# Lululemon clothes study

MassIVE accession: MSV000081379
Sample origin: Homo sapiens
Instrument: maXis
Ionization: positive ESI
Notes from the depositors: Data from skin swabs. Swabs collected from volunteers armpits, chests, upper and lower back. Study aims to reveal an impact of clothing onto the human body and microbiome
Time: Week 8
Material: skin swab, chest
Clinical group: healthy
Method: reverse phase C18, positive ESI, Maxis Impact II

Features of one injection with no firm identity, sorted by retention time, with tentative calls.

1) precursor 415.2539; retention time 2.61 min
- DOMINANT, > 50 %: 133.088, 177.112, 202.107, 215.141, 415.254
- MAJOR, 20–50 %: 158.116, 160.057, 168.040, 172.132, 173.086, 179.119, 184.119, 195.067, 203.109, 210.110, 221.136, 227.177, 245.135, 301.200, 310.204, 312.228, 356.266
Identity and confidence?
Ion formula C18H39O10+; adduct and structure open. A better scan would help confirm this. Much of the strong signal is not assigned to this ion.

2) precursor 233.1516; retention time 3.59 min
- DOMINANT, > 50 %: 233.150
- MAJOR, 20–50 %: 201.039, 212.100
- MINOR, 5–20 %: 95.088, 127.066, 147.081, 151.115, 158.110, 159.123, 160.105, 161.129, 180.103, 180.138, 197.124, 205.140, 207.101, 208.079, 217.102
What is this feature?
Ion formula C13H22NaO2+; adduct and structure open. Another ion of the same compound would help confirm this.

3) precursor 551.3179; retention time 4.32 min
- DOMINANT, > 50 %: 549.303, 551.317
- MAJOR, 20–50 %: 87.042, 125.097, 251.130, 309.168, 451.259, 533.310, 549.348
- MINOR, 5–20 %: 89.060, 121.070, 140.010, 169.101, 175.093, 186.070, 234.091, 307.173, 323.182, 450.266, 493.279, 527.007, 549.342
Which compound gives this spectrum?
Precursor loses H2O to 533.310. Low-mass fragments fit 89.060 C4H9O2+. No confident formula. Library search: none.
